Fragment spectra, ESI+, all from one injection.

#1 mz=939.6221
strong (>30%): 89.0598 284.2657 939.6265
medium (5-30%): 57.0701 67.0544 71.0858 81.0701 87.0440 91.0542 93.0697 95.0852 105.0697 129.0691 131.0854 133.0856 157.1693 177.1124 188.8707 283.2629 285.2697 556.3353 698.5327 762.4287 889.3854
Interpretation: [M+Na]+ of C46H92O17; a weak lead is CCCCCCCCCCCCCCCC(=O)OCCOCCOCCOCCOCCOCCOCCOCCOCCOCCOCCOCCOCCOCCOCCO or something close to it. Class: Fatty Acyls. Another ion of the same compound would help confirm this. (p = 0.66). Retention time: 7.8 min.
Peaks: 939.6265 C46H92NaO17+ (precursor); 283.2629 C18H35O2+; 177.1124 C8H17O4+; 131.0854 C10H11+; 129.0691 C10H9+; 105.0697 C8H9+; 95.0852 C7H11+; 93.0697 C7H9+; 91.0542 C7H7+; 89.0598 C4H9O2+; 87.0440 C4H7O2+; 81.0701 C6H9+; 71.0858 C5H11+; 67.0544 C5H7+; 57.0701 C4H9+

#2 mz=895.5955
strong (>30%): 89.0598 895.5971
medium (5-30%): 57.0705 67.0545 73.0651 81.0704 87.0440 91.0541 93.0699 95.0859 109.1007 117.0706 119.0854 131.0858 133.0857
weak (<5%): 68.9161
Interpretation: [M+Na]+ of C44H88O16; a weak lead is CCCCCCCCCCCCCCCC(=O)OCCOCCOCCOCCOCCOCCOCCOCCOCCOCCOCCOCCOCCOCCO or something close to it. Another ion of the same compound would help confirm this. (p = 0.55). Retention time: 7.8 min.
Peaks: 895.5971 C44H88NaO16+ (precursor); 131.0858 C10H11+; 119.0854 C9H11+; 117.0706 C9H9+; 109.1007 C8H13+; 95.0859 C7H11+; 93.0699 C7H9+; 91.0541 C7H7+; 89.0598 C4H9O2+; 87.0440 C4H7O2+; 81.0704 C6H9+; 73.0651 C4H9O+; 67.0545 C5H7+; 57.0705 C4H9+

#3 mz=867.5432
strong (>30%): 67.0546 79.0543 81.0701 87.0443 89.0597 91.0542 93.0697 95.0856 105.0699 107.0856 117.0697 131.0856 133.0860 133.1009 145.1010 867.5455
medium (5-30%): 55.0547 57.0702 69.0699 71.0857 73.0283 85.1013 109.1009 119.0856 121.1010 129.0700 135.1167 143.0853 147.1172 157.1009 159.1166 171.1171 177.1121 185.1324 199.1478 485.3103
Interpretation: [M+K]+ of C42H84O15; a weak lead is CCCCCCCCCCCCCCCC(=O)OCCOCCOCCOCCOCCOCCOCCOCCOCCOCCOCCOCCOCCO or something close to it. Another ion of the same compound would help confirm this. (p = 0.57). Retention time: 7.9 min.
Peaks: 867.5455 C42H84KO15+ (precursor); 199.1478 C15H19+; 185.1324 C14H17+; 177.1121 C8H17O4+; 171.1171 C13H15+; 159.1166 C12H15+; 157.1009 C12H13+; 147.1172 C11H15+; 145.1010 C11H13+; 143.0853 C11H11+; 135.1167 C10H15+; 131.0856 C10H11+; 129.0700 C10H9+; 121.1010 C9H13+; 119.0856 C9H11+; 117.0697 C9H9+; 109.1009 C8H13+; 107.0856 C8H11+; 105.0699 C8H9+; 95.0856 C7H11+; 93.0697 C7H9+; 91.0542 C7H7+; 89.0597 C4H9O2+; 87.0443 C4H7O2+; 85.1013 C6H13+; 81.0701 C6H9+; 79.0543 C6H7+; 73.0283 C3H5O2+; 71.0857 C5H11+; 69.0699 C5H9+; 67.0546 C5H7+; 57.0702 C4H9+; 55.0547 C4H7+

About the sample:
Organism: Homo sapiens
Instrument: Q Exactive
Study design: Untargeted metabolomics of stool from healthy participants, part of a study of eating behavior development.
Method: C18 RP-UHPLC, Q Exactive, positive mode
Extract: ethanol-water (9:1)
Material: stool
Clinical group: healthy
Dataset: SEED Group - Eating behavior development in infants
